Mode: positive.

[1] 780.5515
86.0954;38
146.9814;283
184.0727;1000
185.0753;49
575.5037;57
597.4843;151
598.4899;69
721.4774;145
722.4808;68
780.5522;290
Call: Losses from the precursor: C3H9N to 721.4774. Tentative composition C42H80NNaO8P+. Estimated probability 0.62. RT 13.2 min.

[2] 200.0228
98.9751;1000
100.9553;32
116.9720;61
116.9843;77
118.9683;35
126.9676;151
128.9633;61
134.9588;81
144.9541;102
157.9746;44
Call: Likely inorganic or metal-containing ion. Estimated probability 0.80. RT 13.9 min.

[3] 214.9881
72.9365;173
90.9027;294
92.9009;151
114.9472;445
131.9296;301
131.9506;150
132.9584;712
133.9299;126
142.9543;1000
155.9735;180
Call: Likely inorganic or metal-containing ion. Estimated probability 0.80. RT 13.9 min.

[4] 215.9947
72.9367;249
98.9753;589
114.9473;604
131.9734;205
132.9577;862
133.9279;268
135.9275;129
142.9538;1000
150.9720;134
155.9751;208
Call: Likely inorganic or metal-containing ion. Estimated probability 0.80. RT 13.8 min.

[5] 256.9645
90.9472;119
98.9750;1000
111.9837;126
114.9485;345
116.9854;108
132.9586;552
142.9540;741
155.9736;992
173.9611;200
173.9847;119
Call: Likely inorganic or metal-containing ion. Estimated probability 0.80. RT 13.6 min.

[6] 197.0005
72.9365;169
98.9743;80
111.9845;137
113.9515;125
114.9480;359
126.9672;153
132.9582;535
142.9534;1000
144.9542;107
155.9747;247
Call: Likely inorganic or metal-containing ion. Estimated probability 0.80. RT 13.7 min.

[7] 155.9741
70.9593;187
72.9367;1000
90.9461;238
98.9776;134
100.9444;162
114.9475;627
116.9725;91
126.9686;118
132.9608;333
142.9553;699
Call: Likely inorganic or metal-containing ion. Estimated probability 0.80. RT 13.7 min.

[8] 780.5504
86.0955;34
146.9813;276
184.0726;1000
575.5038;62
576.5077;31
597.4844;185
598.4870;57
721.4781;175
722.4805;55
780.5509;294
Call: Losses from the precursor: C3H9N to 721.4781. Tentative composition C42H80NNaO8P+. Estimated probability 0.62. RT 12.9 min.

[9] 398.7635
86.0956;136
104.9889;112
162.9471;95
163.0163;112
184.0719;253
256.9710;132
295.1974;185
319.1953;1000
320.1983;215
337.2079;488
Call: No confident formula. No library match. RT 13.5 min.

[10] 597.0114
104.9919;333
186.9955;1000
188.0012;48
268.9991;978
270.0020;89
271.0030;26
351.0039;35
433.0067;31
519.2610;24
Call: Reads as salt cluster ion (C14H21O14Na8+). Estimated probability 0.94. RT 12.8 min.

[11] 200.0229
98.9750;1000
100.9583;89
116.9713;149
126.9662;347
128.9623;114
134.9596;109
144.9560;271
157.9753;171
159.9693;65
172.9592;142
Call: Likely inorganic or metal-containing ion. Estimated probability 0.80. RT 13.4 min.

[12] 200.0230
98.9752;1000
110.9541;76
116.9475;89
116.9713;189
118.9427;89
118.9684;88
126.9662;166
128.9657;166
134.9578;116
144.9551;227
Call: Likely inorganic or metal-containing ion. Estimated probability 0.80. RT 13.3 min.

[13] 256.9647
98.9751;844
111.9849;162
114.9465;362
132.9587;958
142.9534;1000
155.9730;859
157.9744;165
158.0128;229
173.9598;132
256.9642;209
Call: Likely inorganic or metal-containing ion. Estimated probability 0.80. RT 13.6 min.

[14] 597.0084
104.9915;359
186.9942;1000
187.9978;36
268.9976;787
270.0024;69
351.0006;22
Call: Reads as salt cluster ion (C14H21O14Na8+). Estimated probability 0.85. RT 12.8 min.

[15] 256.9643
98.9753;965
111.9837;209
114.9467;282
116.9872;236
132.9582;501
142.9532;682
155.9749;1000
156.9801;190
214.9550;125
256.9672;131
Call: Likely inorganic or metal-containing ion. Estimated probability 0.80. RT 13.7 min.

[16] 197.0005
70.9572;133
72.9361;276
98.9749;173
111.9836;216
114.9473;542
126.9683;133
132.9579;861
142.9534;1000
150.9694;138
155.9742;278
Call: Likely inorganic or metal-containing ion. Estimated probability 0.80. RT 13.8 min.

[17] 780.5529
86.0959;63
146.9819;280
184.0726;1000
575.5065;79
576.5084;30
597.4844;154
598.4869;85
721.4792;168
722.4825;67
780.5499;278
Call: Losses from the precursor: C3H9N to 721.4792. Tentative composition C42H80NNaO8P+. Estimated probability 0.62. RT 13.2 min.

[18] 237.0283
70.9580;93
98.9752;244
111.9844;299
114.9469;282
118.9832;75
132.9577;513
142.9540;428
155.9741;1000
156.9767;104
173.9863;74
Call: Likely inorganic or metal-containing ion. Estimated probability 0.80. RT 13.8 min.

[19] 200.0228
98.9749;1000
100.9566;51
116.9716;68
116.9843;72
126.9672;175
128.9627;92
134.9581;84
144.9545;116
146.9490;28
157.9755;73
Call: Likely inorganic or metal-containing ion. Estimated probability 0.80. RT 13.9 min.

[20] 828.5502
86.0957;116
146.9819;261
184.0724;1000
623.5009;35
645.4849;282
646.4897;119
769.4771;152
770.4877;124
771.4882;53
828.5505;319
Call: Losses from the precursor: C3H9N to 769.4771. Tentative composition C46H80NNaO8P+. Estimated probability 0.89. RT 12.9 min.

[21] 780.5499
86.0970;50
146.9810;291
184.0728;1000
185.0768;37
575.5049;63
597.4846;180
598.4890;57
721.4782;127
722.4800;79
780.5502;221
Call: Losses from the precursor: C3H9N to 721.4782. Tentative composition C42H80NNaO8P+. Likely class: Glycerophospholipids. Estimated probability 0.62. RT 13.2 min.

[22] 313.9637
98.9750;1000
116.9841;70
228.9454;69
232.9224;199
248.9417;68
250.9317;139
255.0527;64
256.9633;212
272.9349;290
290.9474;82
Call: Likely inorganic or metal-containing ion. Estimated probability 0.80. RT 13.8 min.

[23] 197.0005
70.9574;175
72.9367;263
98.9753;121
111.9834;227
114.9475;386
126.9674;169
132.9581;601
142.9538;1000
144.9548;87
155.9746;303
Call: Likely inorganic or metal-containing ion. Estimated probability 0.80. RT 13.7 min.

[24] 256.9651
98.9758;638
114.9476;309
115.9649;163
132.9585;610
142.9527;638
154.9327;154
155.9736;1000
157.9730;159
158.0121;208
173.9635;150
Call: Likely inorganic or metal-containing ion. Estimated probability 0.80. RT 13.6 min.

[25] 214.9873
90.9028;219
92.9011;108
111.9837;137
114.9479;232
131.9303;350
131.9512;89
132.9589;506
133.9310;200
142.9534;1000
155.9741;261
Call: Likely inorganic or metal-containing ion. Estimated probability 0.80. RT 14.0 min.

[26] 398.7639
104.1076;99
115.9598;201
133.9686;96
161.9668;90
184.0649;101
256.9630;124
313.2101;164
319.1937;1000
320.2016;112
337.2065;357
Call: No confident formula. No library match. RT 13.5 min.

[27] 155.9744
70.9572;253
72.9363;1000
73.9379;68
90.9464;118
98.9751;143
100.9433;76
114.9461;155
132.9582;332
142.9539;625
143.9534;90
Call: Likely inorganic or metal-containing ion. Estimated probability 0.80. RT 14.0 min.

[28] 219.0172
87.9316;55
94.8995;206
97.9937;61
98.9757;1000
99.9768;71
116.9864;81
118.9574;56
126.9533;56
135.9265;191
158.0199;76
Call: Likely inorganic or metal-containing ion. Estimated probability 0.80. RT 13.6 min.

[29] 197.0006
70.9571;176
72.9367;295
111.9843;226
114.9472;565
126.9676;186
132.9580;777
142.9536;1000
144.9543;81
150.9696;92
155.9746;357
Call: Likely inorganic or metal-containing ion. Estimated probability 0.80. RT 13.9 min.

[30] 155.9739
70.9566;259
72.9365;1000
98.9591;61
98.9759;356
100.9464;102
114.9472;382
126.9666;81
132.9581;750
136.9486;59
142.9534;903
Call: Likely inorganic or metal-containing ion. Estimated probability 0.80. RT 13.7 min.

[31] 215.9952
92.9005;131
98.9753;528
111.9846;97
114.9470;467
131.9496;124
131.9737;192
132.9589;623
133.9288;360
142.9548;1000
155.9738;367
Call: Likely inorganic or metal-containing ion. Estimated probability 0.80. RT 13.7 min.

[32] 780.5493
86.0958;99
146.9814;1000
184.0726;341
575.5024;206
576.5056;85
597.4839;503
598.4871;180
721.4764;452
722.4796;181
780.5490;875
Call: Losses from the precursor: C3H9N to 721.4764. C42H80NNaO8P+; most likely C42H80NO8P as [M+Na]+. No structure assigned. Estimated probability 0.74. RT 12.9 min.

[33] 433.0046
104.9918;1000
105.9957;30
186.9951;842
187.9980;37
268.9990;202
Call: Reads as salt cluster ion (C10H15O10Na6+). Estimated probability 0.87. RT 12.7 min.

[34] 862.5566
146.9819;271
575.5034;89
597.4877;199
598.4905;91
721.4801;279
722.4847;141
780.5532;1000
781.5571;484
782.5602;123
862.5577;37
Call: Tentative composition C46H82NNaO10P+. Another ion of the same compound would help confirm this. Estimated probability 0.66. RT 12.8 min.

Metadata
MS platform: impact
Sample metadata: setting: static 24-well plate, 37 C; run type: medium control; medium: Winstanley artificial sputum medium; time: 72 h
Data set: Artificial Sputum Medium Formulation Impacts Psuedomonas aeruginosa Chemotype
